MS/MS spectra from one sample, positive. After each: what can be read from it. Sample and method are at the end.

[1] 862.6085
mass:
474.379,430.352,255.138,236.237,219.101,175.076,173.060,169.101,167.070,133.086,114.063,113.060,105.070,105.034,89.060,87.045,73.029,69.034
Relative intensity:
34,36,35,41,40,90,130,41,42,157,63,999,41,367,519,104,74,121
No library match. No formula scored well. Small ions: 89.060 C4H9O2+, 87.045 C4H7O2+, 73.029 C3H5O2+. Possible markers: 89.060 (polyethylene glycol unit). It comes off at 20.3 min.

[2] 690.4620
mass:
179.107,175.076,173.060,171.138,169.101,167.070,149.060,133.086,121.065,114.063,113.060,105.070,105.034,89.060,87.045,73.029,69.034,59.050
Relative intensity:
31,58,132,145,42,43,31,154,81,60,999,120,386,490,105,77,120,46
C32H68NO14+; most likely C32H64O14 as [M+NH4]+. No structure assigned. It comes off at 20.3 min.
Ranked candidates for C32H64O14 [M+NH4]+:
- CCCCC(CC)C(=O)OCCOCCOCCOCCOCCOCCOCCOCCOCCOCCOCCOCCO, p=0.10
- CCCCCCCC(=O)OCCOCCOCCOCCOCCOCCOCCOCCOCCOCCOCCOCCO, p=0.08
- not listed, p=0.82

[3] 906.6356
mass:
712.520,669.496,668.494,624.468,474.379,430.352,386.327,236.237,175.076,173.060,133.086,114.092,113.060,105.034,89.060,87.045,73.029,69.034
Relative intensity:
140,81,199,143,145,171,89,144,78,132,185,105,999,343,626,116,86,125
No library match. No formula scored well. Small ions: 89.060 C4H9O2+, 87.045 C4H7O2+, 73.029 C3H5O2+. Possible markers: 89.060 (polyethylene glycol unit). It comes off at 20.4 min.

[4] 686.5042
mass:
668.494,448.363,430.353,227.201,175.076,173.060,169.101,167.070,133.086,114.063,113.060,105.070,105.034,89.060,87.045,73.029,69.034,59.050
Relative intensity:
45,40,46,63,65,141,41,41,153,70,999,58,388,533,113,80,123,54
Ion formula probably C34H72NO12+. The call may need more than this one scan. It comes off at 20.4 min.
Ranked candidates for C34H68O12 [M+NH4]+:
- CCCCCCCCCCCCOCCOCCOCCOCCOCCOCCOCCOCCOCCOCCOC(C)=O, p=0.23
- not listed, p=0.77

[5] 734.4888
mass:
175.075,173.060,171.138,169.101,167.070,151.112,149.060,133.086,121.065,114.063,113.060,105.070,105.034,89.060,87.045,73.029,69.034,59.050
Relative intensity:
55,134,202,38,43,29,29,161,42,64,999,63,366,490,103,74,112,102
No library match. No formula scored well. Small ions: 89.060 C4H9O2+, 87.045 C4H7O2+, 59.050 C3H7O+. Possible markers: 89.060 (polyethylene glycol unit). It comes off at 20.4 min.

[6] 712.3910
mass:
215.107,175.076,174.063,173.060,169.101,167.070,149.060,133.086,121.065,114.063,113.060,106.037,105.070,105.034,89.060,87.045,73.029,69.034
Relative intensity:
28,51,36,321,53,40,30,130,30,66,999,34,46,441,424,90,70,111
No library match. No formula scored well. Small ions: 89.060 C4H9O2+, 87.045 C4H7O2+, 73.029 C3H5O2+. Possible markers: 89.060 (polyethylene glycol unit). It comes off at 20.4 min.

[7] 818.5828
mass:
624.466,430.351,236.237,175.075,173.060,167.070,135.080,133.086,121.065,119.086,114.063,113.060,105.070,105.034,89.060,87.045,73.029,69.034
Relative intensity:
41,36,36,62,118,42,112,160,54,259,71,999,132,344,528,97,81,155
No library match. No formula scored well. Small ions: 89.060 C4H9O2+, 87.045 C4H7O2+, 73.029 C3H5O2+. Possible markers: 89.060 (polyethylene glycol unit). It comes off at 20.4 min.

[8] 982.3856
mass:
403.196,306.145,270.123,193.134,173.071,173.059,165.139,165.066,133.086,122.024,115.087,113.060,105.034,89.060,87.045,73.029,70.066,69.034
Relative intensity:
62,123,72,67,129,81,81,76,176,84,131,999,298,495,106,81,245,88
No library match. No formula scored well. Small ions: 115.087 C5H11N2O+, 89.060 C4H9O2+, 70.066 C4H8N+. Possible markers: 89.060 (polyethylene glycol unit), 70.066 (proline immonium). It comes off at 20.6 min.

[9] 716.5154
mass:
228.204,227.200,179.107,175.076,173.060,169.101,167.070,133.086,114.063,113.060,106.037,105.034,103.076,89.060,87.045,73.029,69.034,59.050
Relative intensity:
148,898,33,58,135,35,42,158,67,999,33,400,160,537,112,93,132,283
Ion formula probably C35H74NO13+. It comes off at 20.7 min.
Ranked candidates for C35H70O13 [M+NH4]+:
- CCCCCCCCCCCC(=O)OCCOCCOCCOCCOCCOCCOCCOCCOCCOCCOCCOC, p=0.60
- not listed, p=0.40

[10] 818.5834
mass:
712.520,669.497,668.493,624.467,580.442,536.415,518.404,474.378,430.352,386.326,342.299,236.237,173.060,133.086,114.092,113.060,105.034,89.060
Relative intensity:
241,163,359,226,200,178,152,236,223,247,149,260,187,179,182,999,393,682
Ion formula probably C40H84NO15+. The call may need more than this one scan. It comes off at 20.8 min.

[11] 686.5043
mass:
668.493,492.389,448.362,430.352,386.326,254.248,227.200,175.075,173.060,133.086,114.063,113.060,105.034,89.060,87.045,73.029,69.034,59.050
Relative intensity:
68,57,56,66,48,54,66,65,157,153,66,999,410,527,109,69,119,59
Ion formula probably C34H72NO12+. The call may need more than this one scan. It comes off at 20.8 min.
Ranked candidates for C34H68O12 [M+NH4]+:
- CCCCCCCCCCCCOCCOCCOCCOCCOCCOCCOCCOCCOCCOCCOC(C)=O, p=0.27
- not listed, p=0.73

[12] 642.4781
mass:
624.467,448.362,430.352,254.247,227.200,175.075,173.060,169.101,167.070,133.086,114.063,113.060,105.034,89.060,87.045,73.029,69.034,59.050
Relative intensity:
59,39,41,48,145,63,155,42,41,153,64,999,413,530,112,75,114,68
Ion formula probably C32H68NO11+. The call may need more than this one scan. It comes off at 20.8 min.
Ranked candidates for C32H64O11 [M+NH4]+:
- CCCCCCCCCCCCOCCOCCOCCOCCOCCOCCOCCOCCOCCOC(C)=O, p=0.06
- CCCCCCCCCCCCOCCOCCOCCOCCOCCOCCOCCOCCOCCC(=O)OC, p=0.06
- not listed, p=0.88

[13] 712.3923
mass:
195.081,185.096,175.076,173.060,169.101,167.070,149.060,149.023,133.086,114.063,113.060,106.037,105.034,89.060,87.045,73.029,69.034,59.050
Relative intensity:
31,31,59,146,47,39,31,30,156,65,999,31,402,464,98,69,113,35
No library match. Ranked ion formulas (unconfirmed): C36H58NO13+ 0.25. Small ions: 89.060 C4H9O2+, 87.045 C4H7O2+, 73.029 C3H5O2+. Possible markers: 89.060 (polyethylene glycol unit). It comes off at 20.8 min.

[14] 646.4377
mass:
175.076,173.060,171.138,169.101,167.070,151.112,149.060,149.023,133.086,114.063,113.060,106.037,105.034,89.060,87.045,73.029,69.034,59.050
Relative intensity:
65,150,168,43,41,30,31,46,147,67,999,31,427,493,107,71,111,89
[M+NH4]+ of C30H60O13; best candidate, uncertain: CCCCCCCC(=O)OCCOCCOCCOCCOCCOCCOCCOCCOCCOCCOCCO. A better scan would help confirm this. It comes off at 20.8 min.
Ranked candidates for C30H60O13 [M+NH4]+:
- CCCCCCCC(=O)OCCOCCOCCOCCOCCOCCOCCOCCOCCOCCOCCO, p=0.51
- CCCCC(CC)C(=O)OCCOCCOCCOCCOCCOCCOCCOCCOCCOCCOCCO, p=0.05
- not listed, p=0.44

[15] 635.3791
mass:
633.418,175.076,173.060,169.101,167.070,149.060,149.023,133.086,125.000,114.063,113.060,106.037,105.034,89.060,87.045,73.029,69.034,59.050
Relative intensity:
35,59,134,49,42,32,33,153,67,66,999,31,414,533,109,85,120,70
Ion formula probably C30H60KO11+. Another ion of the same compound would help confirm this. It comes off at 20.9 min.

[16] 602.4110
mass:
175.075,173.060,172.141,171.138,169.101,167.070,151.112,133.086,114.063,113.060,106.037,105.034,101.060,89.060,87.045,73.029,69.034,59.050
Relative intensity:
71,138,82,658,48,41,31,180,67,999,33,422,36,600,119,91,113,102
C28H60NO12+; most likely C28H56O12 as [M+NH4]+. No structure assigned. It comes off at 20.9 min.
Ranked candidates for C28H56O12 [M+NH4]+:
- CCCCCCCC(=O)OCCOCCOCCOCCOCCOCCOCCOCCOCCOCCO, p=0.45
- CCCCC(CC)C(=O)OCCOCCOCCOCCOCCOCCOCCOCCOCCOCCO, p=0.22
- not listed, p=0.33

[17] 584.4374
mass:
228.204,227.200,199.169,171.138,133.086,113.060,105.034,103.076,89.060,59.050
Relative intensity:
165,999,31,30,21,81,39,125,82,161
[M+NH4]+ of C29H58O10; probably CCCCCCCCCCCC(=O)OCCOCCOCCOCCOCCOCCOCCOCCOC or a near isomer. It comes off at 20.9 min.
Ranked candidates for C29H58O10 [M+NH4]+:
- CCCCCCCCCCCC(=O)OCCOCCOCCOCCOCCOCCOCCOCCOC, p=0.72
- not listed, p=0.28

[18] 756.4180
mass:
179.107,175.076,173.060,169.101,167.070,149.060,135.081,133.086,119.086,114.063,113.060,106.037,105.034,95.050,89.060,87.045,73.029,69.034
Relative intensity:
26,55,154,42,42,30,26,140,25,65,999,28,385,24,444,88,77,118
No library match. Ranked ion formulas (unconfirmed): C38H62NO14+ 0.28. Small ions: 89.060 C4H9O2+, 87.045 C4H7O2+, 73.029 C3H5O2+. Possible markers: 89.060 (polyethylene glycol unit). It comes off at 20.9 min.

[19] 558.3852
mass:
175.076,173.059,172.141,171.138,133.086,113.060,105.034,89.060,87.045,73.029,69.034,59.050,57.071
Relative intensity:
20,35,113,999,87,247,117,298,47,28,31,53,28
C26H56NO11+; most likely C26H52O11 as [M+NH4]+. No structure assigned. It comes off at 20.9 min.
Ranked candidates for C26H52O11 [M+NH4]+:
- CCCCC(CC)C(=O)OCCOCCOCCOCCOCCOCCOCCOCCOCCO, p=0.26
- CCCCCCCC(=O)OCCOCCOCCOCCOCCOCCOCCOCCOCCO, p=0.18
- not listed, p=0.56

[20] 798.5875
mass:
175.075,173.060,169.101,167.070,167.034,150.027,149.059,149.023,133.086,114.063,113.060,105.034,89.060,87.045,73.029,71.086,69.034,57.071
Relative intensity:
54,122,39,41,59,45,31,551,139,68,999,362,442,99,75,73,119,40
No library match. No formula scored well. Small ions: 89.060 C4H9O2+, 87.045 C4H7O2+, 73.029 C3H5O2+. Possible markers: 89.060 (polyethylene glycol unit). It comes off at 20.9 min.

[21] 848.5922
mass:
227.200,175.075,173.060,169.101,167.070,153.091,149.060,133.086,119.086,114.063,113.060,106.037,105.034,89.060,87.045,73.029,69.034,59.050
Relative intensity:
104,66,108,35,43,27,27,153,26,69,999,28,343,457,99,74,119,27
Ion formula probably C41H86NO16+. It comes off at 20.9 min.
Ranked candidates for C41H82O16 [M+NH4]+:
- CCCCCCCCCCCC(=O)OCCOCCOCCOCCOCCOCCOCCOCCOCCOCCOCCOCCOCCOCCOC, p=0.34
- not listed, p=0.66

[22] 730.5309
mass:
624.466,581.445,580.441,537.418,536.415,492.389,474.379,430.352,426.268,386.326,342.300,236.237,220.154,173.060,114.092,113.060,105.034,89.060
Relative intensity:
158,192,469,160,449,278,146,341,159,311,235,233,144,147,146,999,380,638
Ion formula probably C36H76NO13+. It comes off at 21.0 min.
Ranked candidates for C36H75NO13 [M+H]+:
- CCCCCCCCCCC(O)CN(CCOCCOCCOCCOCCOCCO)CCOCCOCCOCCOCCOCCO (in silico), p=0.10
- not listed, p=0.90

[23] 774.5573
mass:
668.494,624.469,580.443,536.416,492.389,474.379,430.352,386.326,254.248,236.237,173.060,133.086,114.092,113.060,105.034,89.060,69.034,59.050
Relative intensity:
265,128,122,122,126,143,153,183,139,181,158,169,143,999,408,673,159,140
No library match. No formula scored well. Small ions: 89.060 C4H9O2+, 59.050 C3H7O+. Possible markers: 89.060 (polyethylene glycol unit). It comes off at 21.0 min.

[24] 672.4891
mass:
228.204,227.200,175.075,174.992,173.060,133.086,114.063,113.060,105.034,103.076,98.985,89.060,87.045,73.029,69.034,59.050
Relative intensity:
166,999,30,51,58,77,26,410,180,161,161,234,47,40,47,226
[M+NH4]+ of C33H66O12; a weak lead is CCCCCCCCCCCC(=O)OCCOCCOCCOCCOCCOCCOCCOCCOCCOCCOC or something close to it. It comes off at 21.0 min.
Ranked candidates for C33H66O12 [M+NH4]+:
- CCCCCCCCCCCC(=O)OCCOCCOCCOCCOCCOCCOCCOCCOCCOCCOC, p=0.58
- not listed, p=0.42

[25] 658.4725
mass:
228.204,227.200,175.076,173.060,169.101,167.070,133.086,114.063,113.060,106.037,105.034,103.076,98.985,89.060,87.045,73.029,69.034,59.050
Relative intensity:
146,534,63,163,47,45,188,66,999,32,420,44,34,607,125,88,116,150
Ion formula probably C32H68NO12+. It comes off at 21.1 min.
Ranked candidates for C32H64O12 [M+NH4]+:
- CCCCCCCCCCCC(=O)OCCOCCOCCOCCOCCOCCOCCOCCOCCOCCO, p=0.29
- not listed, p=0.71

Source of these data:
Source: Theonella swinhoei
MS platform: Q Exactive
Strain: yellow chemotype
Title: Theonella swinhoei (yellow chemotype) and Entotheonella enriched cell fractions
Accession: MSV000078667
